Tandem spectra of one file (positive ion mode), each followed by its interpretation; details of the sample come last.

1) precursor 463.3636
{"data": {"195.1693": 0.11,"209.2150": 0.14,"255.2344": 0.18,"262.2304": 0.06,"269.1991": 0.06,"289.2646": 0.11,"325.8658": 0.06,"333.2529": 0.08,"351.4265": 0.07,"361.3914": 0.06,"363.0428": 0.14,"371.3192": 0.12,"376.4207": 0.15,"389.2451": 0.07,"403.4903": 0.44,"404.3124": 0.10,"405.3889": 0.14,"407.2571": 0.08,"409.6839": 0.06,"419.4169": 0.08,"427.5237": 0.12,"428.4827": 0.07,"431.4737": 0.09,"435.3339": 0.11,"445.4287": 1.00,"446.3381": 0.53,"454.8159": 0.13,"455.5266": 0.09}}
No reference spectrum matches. No confident formula. Precursor loses NH3 to 446.3381, C2H4 to 435.3339. Eluted at 18.4 min.

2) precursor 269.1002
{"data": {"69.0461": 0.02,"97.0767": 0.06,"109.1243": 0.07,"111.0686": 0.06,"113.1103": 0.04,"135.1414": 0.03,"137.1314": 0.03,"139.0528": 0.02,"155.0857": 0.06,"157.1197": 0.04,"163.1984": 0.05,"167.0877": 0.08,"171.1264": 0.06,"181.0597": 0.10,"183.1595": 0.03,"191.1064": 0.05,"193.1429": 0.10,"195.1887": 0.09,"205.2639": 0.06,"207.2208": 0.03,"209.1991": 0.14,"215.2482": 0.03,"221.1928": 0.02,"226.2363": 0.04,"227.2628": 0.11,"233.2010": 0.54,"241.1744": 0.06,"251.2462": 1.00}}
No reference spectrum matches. No confident formula. Low-mass fragments fit 155.0857 C12H11+, 97.0767 C5H9N2+. Eluted at 19.2 min.

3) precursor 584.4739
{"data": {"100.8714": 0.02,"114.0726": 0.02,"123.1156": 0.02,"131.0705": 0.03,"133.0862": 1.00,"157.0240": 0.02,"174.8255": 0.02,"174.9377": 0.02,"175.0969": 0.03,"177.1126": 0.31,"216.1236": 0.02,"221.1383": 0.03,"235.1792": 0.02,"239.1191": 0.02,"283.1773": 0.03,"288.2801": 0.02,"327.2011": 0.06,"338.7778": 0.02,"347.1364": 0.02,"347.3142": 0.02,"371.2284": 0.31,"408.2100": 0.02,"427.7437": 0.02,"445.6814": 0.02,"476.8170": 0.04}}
Ion formula probably C30H66NO9+. Likely class: Organooxygen compounds. Estimated probability 0.66. Eluted at 21.7 min.
Structure candidates for C30H62O9 [M+NH4]+, most likely first: CCCCCCCCCCCCCCOCCOCCOCCOCCOCCOCCOCCOCCO: 0.47 | something else: 0.53
Assigned peaks: 133.0862 = C6H13O3+ | 177.1126 = C8H17O4+ | 327.2011 = C14H31O8+ | 371.2284 = C16H35O9+

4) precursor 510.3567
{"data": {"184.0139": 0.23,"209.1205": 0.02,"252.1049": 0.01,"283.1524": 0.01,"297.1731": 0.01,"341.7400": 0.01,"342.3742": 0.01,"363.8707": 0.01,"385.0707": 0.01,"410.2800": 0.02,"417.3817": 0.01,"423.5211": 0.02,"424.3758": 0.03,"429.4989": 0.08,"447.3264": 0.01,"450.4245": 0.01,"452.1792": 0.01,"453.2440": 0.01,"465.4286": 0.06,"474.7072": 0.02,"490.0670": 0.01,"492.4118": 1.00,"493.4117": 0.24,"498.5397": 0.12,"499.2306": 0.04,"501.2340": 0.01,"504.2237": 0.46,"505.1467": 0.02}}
Ion formula probably C25H53NO7P+. Much of the strong signal is not assigned to this ion. Eluted at 22.0 min.

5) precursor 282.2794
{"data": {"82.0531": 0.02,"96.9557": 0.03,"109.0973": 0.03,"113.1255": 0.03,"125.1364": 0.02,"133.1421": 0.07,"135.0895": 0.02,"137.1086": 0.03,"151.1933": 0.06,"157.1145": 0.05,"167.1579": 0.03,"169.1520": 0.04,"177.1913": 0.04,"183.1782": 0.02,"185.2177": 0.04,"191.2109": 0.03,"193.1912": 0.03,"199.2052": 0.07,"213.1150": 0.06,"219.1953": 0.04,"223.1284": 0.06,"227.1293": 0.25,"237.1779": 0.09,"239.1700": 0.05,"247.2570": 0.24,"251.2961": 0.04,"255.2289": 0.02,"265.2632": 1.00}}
Ion formula probably C18H36NO+. Much of the strong signal is not assigned to this ion. Eluted at 22.9 min.

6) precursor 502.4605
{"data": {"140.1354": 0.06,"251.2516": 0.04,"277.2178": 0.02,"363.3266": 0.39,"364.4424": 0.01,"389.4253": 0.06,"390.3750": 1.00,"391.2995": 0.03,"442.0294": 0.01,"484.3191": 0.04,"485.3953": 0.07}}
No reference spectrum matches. Candidate ion formulas, none certain: C33H60NO2+, score 0.44. Eluted at 24.0 min.

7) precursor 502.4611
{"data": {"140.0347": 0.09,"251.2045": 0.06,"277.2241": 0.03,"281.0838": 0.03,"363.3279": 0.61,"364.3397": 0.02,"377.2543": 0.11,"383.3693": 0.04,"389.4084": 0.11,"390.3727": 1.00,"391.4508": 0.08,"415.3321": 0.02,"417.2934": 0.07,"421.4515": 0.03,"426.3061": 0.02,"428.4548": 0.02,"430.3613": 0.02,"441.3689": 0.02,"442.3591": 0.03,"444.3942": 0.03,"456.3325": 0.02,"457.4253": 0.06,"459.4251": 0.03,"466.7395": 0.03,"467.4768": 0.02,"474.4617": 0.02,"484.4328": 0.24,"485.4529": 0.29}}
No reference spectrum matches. Candidate ion formulas, none certain: C33H60NO2+, score 0.22. Low-mass fragments fit 140.0347 C6H6NO3+. Eluted at 25.1 min.

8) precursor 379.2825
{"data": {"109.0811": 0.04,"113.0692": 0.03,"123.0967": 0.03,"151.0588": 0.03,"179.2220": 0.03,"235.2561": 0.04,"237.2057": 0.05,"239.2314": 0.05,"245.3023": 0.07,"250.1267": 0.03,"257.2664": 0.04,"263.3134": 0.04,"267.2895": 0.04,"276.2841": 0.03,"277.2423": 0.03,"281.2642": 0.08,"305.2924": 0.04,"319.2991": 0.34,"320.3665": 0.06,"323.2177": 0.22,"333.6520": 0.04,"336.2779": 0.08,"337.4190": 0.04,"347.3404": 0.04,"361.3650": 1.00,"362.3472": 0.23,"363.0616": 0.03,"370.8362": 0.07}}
The ion is C21H40NaO4+. This ion alone may not settle the call. Much of the strong signal is not assigned to this ion. Eluted at 25.1 min.

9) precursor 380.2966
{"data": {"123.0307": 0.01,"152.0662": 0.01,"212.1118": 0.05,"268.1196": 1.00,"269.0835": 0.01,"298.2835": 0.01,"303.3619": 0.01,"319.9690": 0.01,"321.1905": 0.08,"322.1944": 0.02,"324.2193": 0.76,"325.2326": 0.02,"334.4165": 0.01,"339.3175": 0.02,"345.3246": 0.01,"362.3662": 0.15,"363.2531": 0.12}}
The ion is C26H38NO+. A better scan would help confirm this. Much of the strong signal is not assigned to this ion. Eluted at 26.7 min.

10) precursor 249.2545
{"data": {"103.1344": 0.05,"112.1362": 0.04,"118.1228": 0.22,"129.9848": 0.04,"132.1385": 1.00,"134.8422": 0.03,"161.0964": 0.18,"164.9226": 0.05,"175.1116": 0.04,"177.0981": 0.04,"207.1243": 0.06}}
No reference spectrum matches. No confident formula. Low-mass fragments fit 132.1385 C7H18NO+, 118.1228 C6H16NO+. Eluted at 27.1 min.

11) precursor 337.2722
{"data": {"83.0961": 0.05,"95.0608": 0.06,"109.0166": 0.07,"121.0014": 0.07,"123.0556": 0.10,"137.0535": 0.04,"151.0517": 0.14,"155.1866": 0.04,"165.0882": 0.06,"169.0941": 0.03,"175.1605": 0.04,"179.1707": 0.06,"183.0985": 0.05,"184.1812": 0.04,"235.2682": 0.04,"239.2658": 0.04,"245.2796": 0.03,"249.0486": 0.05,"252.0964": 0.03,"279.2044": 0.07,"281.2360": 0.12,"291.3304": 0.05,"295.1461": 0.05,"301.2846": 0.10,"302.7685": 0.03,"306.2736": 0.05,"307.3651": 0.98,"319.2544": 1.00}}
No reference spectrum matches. No confident formula. Low-mass fragments fit 123.0556 C6H7N2O+, 95.0608 C5H7N2+. Eluted at 28.3 min.

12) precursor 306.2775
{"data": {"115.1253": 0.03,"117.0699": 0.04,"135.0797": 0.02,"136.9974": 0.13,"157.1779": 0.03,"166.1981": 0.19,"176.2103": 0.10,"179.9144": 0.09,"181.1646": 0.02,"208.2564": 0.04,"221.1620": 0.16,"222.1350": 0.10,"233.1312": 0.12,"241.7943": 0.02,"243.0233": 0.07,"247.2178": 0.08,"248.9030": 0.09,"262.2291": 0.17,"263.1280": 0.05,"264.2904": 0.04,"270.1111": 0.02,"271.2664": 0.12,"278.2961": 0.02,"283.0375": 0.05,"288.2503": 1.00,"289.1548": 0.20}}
Ion formula probably C18H37NNaO+. This ion alone may not settle the call. Much of the strong signal is not assigned to this ion. Eluted at 29.0 min.

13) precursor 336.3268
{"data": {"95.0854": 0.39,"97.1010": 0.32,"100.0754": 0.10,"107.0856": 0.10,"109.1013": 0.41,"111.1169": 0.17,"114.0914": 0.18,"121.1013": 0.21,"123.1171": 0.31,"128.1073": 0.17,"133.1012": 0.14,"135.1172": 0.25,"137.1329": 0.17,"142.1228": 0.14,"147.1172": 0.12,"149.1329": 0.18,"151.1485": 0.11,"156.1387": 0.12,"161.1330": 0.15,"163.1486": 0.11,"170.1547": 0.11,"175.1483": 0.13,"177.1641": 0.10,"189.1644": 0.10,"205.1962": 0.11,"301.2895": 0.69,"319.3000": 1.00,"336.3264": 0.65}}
Tentatively the lipid FA 22:2 amide (C22H41NO, [M+H]+). Estimated probability 0.80. Eluted at 31.6 min.
Assigned peaks: 95.0854 = C7H11+ | 97.1010 = C7H13+ | 100.0754 = C5H10NO+ | 107.0856 = C8H11+ | 109.1013 = C8H13+ | 111.1169 = C8H15+ | 114.0914 = C6H12NO+ | 121.1013 = C9H13+ | 123.1171 = C9H15+ | 128.1073 = C7H14NO+ | 133.1012 = C10H13+ | 135.1172 = C10H15+ | 137.1329 = C10H17+ | 142.1228 = C8H16NO+ | 147.1172 = C11H15+ | 149.1329 = C11H17+ | 151.1485 = C11H19+ | 156.1387 = C9H18NO+ | 161.1330 = C12H17+ | 163.1486 = C12H19+ | 170.1547 = C10H20NO+ | 175.1483 = C13H19+ | 177.1641 = C13H21+ | 205.1962 = C15H25+ | 301.2895 = C22H37+ (loss of H2O + NH3) | 319.3000 = C22H39O+ (loss of NH3) | 336.3264 = C22H42NO+ precursor

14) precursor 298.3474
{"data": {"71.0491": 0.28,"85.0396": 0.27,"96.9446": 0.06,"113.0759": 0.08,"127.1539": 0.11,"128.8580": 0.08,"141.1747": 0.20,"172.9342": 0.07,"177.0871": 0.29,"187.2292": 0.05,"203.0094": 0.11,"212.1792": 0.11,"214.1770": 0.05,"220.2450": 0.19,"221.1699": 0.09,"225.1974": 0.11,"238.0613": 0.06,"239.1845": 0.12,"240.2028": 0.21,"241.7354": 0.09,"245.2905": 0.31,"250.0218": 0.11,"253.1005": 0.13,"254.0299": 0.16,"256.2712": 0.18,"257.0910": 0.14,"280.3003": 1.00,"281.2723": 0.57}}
Ion formula probably C20H44N+. Much of the strong signal is not assigned to this ion. Eluted at 33.6 min.

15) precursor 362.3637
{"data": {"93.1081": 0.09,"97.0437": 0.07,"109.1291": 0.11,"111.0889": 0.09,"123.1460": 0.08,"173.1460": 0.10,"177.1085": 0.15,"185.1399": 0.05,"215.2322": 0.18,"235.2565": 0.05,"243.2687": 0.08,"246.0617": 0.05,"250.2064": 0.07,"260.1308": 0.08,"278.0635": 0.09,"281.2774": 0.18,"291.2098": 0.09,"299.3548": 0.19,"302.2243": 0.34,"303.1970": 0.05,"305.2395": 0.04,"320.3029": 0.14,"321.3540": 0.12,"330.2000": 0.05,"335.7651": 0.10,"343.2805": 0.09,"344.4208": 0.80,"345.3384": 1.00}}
Ion formula probably C21H48NO3+. Much of the strong signal is not assigned to this ion. Eluted at 35.8 min.

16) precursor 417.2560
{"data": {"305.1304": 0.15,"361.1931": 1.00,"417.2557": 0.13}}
Likely formula C25H37O3P ([M+H]+, ion C25H38O3P+). Likely class: Benzene and substituted derivatives. A better scan would help confirm this. Estimated probability 0.84. Eluted at 36.4 min.
Structure candidates for C25H37O3P [M+H]+, most likely first: CC(C)(C)c1ccc(OP(C)(=O)Oc2ccc(C(C)(C)C)cc2C(C)(C)C)cc1 (in silico): 0.06 | Cc1ccc(OP(O)Oc2ccc(C(C)(C)C)cc2C(C)(C)C)c(C(C)(C)C)c1: 0.04 | Cc1cc(C(C)(C)C)ccc1OP(O)Oc1ccc(C(C)(C)C)cc1C(C)(C)C: 0.03 | something else: 0.87
Assigned peaks: 305.1304 = C17H22O3P+ | 361.1931 = C21H30O3P+ (loss of C4H8) | 417.2557 = C25H38O3P+ precursor

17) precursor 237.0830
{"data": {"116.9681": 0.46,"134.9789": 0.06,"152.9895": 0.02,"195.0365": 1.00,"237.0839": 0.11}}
Reads as calcium adduct ion (CaC8H21O3S+). Estimated probability 0.93. Eluted at 37.0 min.

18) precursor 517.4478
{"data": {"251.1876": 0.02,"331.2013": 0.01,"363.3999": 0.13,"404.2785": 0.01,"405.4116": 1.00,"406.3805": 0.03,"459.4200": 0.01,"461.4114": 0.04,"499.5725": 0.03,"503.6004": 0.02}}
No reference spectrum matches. Candidate ion formulas, none certain: C30H61O6+, score 0.53; C31H57N4O2+, score 0.17. Top candidate: [M+H]+ of C30H60O6. If C30H61O6+: peaks explained: 405.4116 C28H53O+, 363.3999 C26H51+. Eluted at 40.8 min.

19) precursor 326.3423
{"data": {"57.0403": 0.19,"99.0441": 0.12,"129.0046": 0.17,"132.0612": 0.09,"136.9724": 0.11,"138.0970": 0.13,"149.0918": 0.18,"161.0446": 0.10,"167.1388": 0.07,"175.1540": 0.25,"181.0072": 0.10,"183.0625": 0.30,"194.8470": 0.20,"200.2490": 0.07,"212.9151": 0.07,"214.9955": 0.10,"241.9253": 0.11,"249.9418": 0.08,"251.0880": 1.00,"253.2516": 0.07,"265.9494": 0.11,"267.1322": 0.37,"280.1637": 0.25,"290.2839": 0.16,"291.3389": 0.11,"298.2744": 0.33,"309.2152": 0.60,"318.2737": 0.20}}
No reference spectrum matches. No confident formula. Low-mass fragments fit 99.0441 C5H7O2+. Eluted at 41.2 min.

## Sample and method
Organism: Homo sapiens
Acquired on: LTQ Orbitrap Velos
Preparation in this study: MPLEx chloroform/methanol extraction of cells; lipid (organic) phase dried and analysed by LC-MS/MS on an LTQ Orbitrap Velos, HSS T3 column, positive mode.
This injection: time: 24 h; treatment: mock infection (no virus); method: lipidomics LC-MS/MS, positive mode, HSS T3, LTQ Orbitrap Velos; material: primary lung fibroblasts
Data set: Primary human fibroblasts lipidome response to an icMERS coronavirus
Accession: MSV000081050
